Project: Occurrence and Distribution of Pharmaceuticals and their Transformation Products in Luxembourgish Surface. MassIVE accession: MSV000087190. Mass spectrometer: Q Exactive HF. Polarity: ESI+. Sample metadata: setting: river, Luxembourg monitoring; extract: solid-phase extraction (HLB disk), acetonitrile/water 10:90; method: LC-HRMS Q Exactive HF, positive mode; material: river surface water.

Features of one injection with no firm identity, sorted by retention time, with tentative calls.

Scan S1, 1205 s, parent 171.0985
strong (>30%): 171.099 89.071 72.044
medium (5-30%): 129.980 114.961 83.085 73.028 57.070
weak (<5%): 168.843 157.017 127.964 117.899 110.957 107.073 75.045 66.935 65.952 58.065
By mass alone: 57.070 C4H9+.

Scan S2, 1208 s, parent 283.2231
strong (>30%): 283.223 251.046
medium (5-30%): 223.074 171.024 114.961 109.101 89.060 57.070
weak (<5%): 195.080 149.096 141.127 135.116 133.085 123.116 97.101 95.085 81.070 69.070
By mass alone: 89.060 C4H9O2+, 81.070 C6H9+, 69.070 C5H9+, 57.070 C4H9+.

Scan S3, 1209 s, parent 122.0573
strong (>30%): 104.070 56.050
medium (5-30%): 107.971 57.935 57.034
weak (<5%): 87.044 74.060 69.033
Tentative composition C7H8NO+.

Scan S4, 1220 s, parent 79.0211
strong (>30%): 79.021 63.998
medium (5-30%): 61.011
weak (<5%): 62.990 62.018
[M+H]+ of C2H6OS: Dimethyl sulfoxide, C[S+](C)[O-]. Confidence 0.90.
Chance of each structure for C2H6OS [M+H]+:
- Dimethyl sulfoxide, C[S+](C)[O-] (90%)
- none of these (10%)
Peak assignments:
- 61.011 C2H5S+
- 62.990 CH3OS+
- 79.021 precursor

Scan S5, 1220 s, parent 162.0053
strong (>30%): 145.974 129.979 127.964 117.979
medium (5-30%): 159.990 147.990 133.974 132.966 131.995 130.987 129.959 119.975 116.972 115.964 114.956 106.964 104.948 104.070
Reads as inorganic or metal-containing ion. Confidence 0.80.

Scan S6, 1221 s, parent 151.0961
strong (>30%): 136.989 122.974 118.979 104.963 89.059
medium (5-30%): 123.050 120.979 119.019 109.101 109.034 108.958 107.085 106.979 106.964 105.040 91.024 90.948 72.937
Likely formula C6H14O4 ([M+H]+, ion C6H15O4+). Some main peaks are unassigned, so the spectrum may be mixed.

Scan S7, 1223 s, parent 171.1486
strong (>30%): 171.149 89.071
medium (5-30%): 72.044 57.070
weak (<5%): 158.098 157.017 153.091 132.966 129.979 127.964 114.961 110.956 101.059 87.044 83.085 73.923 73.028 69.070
[M+H]+ of C9H18N2O; best candidate, uncertain: 3-Cyclohexyl-1,1-dimethylurea, CN(C)C(=O)NC1CCCCC1. A better scan would help confirm this. Confidence 0.62.
Chance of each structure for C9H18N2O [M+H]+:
- 3-Cyclohexyl-1,1-dimethylurea, CN(C)C(=O)NC1CCCCC1 (62%)
- none of these (38%)
Peak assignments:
- 57.070 C4H9+
- 69.070 C5H9+
- 72.044 C3H6NO+
- 83.085 C6H11+
- 89.071 C3H9N2O+
- 171.149 precursor

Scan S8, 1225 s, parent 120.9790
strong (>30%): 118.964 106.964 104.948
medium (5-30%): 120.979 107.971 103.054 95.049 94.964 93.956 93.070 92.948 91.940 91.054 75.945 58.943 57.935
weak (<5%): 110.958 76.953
Reads as inorganic or metal-containing ion. Confidence 0.80.

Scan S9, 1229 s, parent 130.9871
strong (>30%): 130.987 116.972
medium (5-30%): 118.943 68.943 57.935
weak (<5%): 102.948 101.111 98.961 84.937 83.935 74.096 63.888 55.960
Reads as inorganic or metal-containing ion. Confidence 0.80.

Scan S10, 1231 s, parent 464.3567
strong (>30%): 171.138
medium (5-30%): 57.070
Likely Tetraethylene glycol di(2-ethylhexanoate), CCCCC(CC)C(=O)OCCOCCOCCOCCOC(=O)C(CC)CCCC (C24H46O7, [M+NH4]+). Confidence 0.75.
Chance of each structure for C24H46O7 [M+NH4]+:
- Tetraethylene glycol di(2-ethylhexanoate), CCCCC(CC)C(=O)OCCOCCOCCOCCOC(=O)C(CC)CCCC (75%)
- none of these (25%)
Peak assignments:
- 57.070 C4H9+ (*CCCC)
- 171.138 C10H19O2+ (*CCOC(=O)C(CC)CCCC)

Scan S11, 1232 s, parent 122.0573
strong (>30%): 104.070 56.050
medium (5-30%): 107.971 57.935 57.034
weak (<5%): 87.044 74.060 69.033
Tentative composition C7H8NO+.

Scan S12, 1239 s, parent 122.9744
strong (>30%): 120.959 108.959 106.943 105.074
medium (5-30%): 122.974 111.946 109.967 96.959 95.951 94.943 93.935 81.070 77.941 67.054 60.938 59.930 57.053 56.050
Reads as inorganic or metal-containing ion. Confidence 0.80.

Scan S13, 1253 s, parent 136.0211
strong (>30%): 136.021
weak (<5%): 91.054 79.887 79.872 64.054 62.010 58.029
Tentative composition C7H6NS+.

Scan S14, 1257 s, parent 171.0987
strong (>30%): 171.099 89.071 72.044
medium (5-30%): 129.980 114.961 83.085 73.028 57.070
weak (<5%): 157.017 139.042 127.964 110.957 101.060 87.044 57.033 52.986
By mass alone: 101.060 C5H9O2+, 57.070 C4H9+.

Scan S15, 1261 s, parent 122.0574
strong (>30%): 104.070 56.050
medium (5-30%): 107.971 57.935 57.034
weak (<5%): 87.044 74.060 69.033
Tentative composition C7H8NO+.

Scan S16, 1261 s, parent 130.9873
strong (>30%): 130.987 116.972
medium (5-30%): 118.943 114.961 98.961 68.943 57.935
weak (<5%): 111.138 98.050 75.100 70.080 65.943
Reads as inorganic or metal-containing ion. Confidence 0.80.

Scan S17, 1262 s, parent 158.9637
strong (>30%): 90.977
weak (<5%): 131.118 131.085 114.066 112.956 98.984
Reads as inorganic or metal-containing ion. Confidence 0.80.

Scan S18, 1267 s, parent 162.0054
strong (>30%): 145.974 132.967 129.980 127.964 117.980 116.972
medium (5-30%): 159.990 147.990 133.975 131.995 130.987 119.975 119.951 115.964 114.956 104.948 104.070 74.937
Reads as inorganic or metal-containing ion. Confidence 0.80.

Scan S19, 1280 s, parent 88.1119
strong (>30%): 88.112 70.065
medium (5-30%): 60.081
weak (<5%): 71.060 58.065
Ion formula C5H14N+; adduct and structure open.

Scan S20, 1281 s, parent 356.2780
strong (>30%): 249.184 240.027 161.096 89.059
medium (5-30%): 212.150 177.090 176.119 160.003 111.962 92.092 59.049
By mass alone: 89.059 C4H9O2+, 59.049 C3H7O+.

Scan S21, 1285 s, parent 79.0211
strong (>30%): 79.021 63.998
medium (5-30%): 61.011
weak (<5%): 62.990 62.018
[M+H]+ of C2H6OS: Dimethyl sulfoxide, C[S+](C)[O-]. Confidence 0.90.
Chance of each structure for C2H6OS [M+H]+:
- Dimethyl sulfoxide, C[S+](C)[O-] (90%)
- none of these (10%)
Peak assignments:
- 61.011 C2H5S+
- 79.021 precursor

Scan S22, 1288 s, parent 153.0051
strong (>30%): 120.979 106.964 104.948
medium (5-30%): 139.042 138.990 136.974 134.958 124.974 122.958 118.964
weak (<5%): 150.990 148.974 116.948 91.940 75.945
Reads as inorganic or metal-containing ion. Confidence 0.80.

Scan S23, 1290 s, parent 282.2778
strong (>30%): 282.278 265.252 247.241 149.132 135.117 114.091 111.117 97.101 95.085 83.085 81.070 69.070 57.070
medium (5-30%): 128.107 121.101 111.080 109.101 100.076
Tentatively the lipid FA 18:1 amide (C18H35NO, [M+H]+). Confidence 0.51.
Peak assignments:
- 57.070 C4H9+
- 69.070 C5H9+
- 81.070 C6H9+
- 83.085 C6H11+
- 95.085 C7H11+
- 97.101 C7H13+
- 100.076 C5H10NO+
- 109.101 C8H13+
- 111.080 C7H11O+
- 111.117 C8H15+
- 114.091 C6H12NO+
- 121.101 C9H13+
- 128.107 C7H14NO+
- 135.117 C10H15+
- 149.132 C11H17+
- 247.241 C18H31+
- 265.252 C18H33O+
- 282.278 precursor

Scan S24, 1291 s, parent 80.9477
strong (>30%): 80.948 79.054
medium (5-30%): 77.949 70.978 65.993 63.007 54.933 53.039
No confident match or formula.

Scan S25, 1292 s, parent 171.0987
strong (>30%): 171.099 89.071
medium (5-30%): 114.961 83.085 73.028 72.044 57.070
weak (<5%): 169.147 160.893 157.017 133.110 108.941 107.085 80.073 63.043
By mass alone: 57.070 C4H9+.
